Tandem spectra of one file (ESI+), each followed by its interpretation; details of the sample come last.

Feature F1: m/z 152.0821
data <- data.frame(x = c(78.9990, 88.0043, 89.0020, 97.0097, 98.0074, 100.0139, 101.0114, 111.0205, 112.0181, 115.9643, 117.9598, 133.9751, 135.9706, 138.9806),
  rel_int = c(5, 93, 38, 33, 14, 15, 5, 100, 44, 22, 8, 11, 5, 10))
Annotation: The ion is C7H10N3O+. A better scan would help confirm this. Some main peaks are unassigned, so the spectrum may be mixed. RT 7.6 min.

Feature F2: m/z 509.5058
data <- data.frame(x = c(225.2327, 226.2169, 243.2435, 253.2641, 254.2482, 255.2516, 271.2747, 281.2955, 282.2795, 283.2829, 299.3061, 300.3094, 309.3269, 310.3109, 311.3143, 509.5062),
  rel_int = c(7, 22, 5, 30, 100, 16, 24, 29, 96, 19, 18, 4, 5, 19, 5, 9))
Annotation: [M+H]+ of C32H64N2O2; probably N-[2-(tetradecanoylamino)ethyl]hexadecanamide, CCCCCCCCCCCCCCCC(=O)NCCNC(=O)CCCCCCCCCCCCC or a near isomer. RT 7.6 min.
Ranked candidates for C32H64N2O2 [M+H]+: 77% N-[2-(tetradecanoylamino)ethyl]hexadecanamide, CCCCCCCCCCCCCCCC(=O)NCCNC(=O)CCCCCCCCCCCCC; 23% something else
Assigned peaks: 509.5062: C32H65N2O2+ precursor; 310.3109: C20H40NO+; 309.3269: C20H41N2+; 299.3061: C18H39N2O+; 282.2795: C18H36NO+; 281.2955: C18H37N2+; 271.2747: C16H35N2O+; 254.2482: C16H32NO+; 253.2641: C16H33N2+; 243.2435: C14H31N2O+; 226.2169: C14H28NO+; 225.2327: C14H29N2+

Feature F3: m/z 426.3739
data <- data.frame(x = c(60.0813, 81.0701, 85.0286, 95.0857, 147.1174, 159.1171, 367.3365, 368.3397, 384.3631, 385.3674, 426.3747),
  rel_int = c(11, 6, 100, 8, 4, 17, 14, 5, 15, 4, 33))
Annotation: The ion is C29H48NO+. Another ion of the same compound would help confirm this. Some main peaks are unassigned, so the spectrum may be mixed. RT 7.6 min.

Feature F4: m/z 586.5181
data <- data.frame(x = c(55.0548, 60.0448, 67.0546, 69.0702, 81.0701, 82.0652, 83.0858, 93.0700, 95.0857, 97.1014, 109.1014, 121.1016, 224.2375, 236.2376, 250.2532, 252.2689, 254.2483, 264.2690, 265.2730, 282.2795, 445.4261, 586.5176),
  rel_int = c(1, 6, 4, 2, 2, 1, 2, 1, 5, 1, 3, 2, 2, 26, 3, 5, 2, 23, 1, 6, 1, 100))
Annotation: A weak lead: Cer 36:2;O2, C36H69NO3, [M+Na]+. RT 7.6 min.
Assigned peaks: 586.5176: C36H69NNaO3+ precursor; 282.2795: C18H36NO+; 264.2690: C18H34N+; 254.2483: C16H32NO+; 252.2689: C17H34N+; 250.2532: C17H32N+; 236.2376: C16H30N+; 224.2375: C15H30N+; 121.1016: C9H13+; 109.1014: C8H13+; 97.1014: C7H13+; 95.0857: C7H11+; 93.0700: C7H9+; 83.0858: C6H11+; 82.0652: C5H8N+; 81.0701: C6H9+; 69.0702: C5H9+; 67.0546: C5H7+; 60.0448: C2H6NO+; 55.0548: C4H7+

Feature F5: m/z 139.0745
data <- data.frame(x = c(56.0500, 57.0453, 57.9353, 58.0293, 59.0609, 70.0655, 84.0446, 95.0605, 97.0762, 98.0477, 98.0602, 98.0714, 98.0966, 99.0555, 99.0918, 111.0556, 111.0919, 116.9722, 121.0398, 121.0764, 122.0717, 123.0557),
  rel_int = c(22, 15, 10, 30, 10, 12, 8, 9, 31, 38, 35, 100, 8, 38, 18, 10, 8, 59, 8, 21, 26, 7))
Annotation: By mass alone: 123.0557 C6H7N2O+, 122.0717 C6H8N3+, 111.0556 C5H7N2O+, 99.0555 C4H7N2O+, 98.0714 C4H8N3+, 98.0602 C5H8NO+, 97.0762 C5H9N2+, 95.0605 C5H7N2+, 84.0446 C4H6NO+, 70.0655 C4H8N+, 59.0609 C2H7N2+. No formula scored well. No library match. RT 7.6 min.

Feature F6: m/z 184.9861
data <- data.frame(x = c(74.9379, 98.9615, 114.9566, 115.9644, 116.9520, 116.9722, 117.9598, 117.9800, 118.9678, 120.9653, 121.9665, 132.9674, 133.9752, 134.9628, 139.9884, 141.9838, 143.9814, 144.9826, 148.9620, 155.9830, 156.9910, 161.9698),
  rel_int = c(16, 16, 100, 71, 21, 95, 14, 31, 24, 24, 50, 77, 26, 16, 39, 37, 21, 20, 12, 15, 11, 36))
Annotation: Reads as inorganic or metal-containing ion. RT 7.7 min.

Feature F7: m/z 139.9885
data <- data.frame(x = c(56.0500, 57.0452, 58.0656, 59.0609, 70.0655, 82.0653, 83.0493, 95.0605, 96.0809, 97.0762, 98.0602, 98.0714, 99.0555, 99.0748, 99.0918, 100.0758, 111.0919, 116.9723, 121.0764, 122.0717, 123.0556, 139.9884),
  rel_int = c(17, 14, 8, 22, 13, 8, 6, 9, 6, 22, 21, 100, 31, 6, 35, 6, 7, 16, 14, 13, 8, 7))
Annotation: Reads as inorganic or metal-containing ion. A better scan would help confirm this. RT 7.7 min.

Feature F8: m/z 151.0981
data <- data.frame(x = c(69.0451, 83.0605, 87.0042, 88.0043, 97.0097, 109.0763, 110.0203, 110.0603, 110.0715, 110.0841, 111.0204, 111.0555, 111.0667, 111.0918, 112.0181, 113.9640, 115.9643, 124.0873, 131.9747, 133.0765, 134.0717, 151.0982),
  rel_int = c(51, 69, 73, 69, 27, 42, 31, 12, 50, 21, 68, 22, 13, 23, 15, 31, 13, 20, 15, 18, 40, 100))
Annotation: Ion formula probably C7H11N4+. RT 7.7 min.

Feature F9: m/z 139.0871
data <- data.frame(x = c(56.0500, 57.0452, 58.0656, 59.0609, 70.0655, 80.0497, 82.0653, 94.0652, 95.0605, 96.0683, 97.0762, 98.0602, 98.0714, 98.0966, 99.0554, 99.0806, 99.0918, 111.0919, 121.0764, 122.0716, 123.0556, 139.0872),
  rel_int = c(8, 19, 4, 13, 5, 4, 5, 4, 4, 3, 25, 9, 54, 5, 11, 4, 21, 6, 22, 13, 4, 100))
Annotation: Ion C7H11N2O+, likely [M+H]+ of C7H10N2O; structure open. RT 7.7 min.
Assigned peaks: 139.0872: C7H11N2O+ precursor; 123.0556: C6H7N2O+ loss of CH4; 121.0764: C7H9N2+ loss of H2O; 111.0919: C6H11N2+ loss of CO; 99.0806: C6H11O+ loss of CN2; 99.0554: C4H7N2O+ loss of C3H4; 98.0602: C5H8NO+ loss of C2H3N; 97.0762: C5H9N2+ loss of C2H2O; 95.0605: C5H7N2+ loss of C2H4O; 94.0652: C6H8N+ loss of CH3NO; 82.0653: C5H8N+ loss of C2H3NO; 80.0497: C5H6N+ loss of C2H5NO; 70.0655: C4H8N+ loss of C3H3NO; 59.0609: C2H7N2+ loss of C5H4O; 58.0656: C3H8N+ loss of C4H3NO; 57.0452: C2H5N2+ loss of C5H6O; 56.0500: C3H6N+ loss of C4H5NO

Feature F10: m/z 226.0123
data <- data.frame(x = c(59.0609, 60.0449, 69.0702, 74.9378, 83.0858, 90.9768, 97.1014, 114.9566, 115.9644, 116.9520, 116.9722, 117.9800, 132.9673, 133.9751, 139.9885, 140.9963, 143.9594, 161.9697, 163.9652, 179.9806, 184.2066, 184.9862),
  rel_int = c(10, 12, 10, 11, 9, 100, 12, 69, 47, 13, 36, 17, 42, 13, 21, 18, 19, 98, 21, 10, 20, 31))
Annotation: Reads as inorganic or metal-containing ion. RT 7.7 min.

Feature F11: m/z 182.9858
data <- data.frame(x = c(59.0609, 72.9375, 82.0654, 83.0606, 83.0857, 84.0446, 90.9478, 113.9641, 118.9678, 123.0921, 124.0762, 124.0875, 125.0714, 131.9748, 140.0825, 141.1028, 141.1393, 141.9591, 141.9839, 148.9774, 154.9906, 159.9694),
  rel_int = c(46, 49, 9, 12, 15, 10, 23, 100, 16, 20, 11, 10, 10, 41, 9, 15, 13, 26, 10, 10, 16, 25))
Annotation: Reads as inorganic or metal-containing ion. A better scan would help confirm this. RT 7.7 min.

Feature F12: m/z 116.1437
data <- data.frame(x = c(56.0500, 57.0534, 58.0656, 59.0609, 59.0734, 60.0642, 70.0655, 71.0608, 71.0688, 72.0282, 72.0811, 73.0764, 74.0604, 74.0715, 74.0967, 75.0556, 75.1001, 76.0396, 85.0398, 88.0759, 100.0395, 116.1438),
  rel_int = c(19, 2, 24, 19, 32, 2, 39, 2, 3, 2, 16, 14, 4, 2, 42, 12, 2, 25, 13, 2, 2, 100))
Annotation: Ion formula probably C7H18N+. RT 7.7 min.

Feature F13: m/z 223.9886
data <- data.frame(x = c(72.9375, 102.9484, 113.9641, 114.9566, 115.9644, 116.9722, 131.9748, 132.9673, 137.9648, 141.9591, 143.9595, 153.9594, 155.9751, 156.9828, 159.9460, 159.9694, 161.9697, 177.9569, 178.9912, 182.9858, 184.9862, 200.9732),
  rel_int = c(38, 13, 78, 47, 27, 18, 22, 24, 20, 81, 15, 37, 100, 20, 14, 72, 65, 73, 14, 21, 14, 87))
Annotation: Reads as inorganic or metal-containing ion. RT 7.7 min.

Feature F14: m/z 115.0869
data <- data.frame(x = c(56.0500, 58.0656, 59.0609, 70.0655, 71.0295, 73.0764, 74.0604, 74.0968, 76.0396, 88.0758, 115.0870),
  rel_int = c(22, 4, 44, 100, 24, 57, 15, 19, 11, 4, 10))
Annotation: Ion C5H11N2O+, likely [M+H]+ of C5H10N2O; structure open. RT 7.7 min.
Assigned peaks: 115.0870: C5H11N2O+ precursor; 88.0758: C4H10NO+ loss of HCN; 74.0604: C3H8NO+ loss of C2H3N; 73.0764: C3H9N2+ loss of C2H2O; 70.0655: C4H8N+ loss of CH3NO; 59.0609: C2H7N2+ loss of C3H4O; 58.0656: C3H8N+ loss of C2H3NO; 56.0500: C3H6N+ loss of C2H5NO

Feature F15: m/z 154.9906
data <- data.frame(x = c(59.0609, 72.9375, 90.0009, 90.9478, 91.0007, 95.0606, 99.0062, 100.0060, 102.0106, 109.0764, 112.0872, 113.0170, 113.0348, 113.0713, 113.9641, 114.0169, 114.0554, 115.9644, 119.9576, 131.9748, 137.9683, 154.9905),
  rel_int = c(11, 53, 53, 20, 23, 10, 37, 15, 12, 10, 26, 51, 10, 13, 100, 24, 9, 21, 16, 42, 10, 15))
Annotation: Likely iron adduct ion: FeC4H7N2O+. RT 7.7 min.

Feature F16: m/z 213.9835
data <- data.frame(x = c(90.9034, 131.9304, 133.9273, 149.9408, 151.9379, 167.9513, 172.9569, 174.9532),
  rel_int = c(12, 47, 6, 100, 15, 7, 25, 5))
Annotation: Reads as inorganic or metal-containing ion. RT 7.8 min.

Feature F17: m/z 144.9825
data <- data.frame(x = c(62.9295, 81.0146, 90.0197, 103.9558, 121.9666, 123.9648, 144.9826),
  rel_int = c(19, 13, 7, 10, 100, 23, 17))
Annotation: Reads as inorganic or metal-containing ion. RT 7.8 min.

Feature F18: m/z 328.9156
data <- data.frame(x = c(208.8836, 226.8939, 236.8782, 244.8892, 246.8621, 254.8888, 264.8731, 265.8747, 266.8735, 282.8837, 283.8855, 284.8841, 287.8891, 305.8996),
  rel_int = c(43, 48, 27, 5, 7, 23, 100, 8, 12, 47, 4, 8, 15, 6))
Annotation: Reads as inorganic or metal-containing ion. RT 7.8 min.

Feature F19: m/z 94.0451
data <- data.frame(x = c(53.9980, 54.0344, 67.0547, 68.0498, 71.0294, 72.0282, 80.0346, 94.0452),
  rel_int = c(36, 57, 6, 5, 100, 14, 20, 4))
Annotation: No formula scored well. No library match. RT 7.8 min.

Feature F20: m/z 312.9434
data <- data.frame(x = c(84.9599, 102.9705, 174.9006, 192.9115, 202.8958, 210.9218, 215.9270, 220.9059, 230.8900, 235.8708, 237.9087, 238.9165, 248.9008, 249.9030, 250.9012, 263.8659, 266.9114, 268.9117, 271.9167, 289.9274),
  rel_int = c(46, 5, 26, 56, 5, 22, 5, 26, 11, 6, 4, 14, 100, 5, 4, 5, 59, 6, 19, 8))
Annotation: Reads as inorganic or metal-containing ion. RT 7.8 min.

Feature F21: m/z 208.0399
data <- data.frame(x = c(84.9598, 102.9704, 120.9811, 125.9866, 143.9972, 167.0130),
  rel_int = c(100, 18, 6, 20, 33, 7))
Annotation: Likely calcium adduct ion: CaC7H10N3O2+. RT 7.8 min.

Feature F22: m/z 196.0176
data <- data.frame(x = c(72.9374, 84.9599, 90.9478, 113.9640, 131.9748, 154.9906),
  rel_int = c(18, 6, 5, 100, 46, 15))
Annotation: Reads as inorganic or metal-containing ion. RT 7.8 min.

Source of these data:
Organism: Mus musculus
Acquired on: Q Exactive
Preparation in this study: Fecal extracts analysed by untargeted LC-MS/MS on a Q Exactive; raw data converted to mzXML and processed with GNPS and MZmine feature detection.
Material: feces
Title: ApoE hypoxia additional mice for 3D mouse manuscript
Tags: bile acids, murine
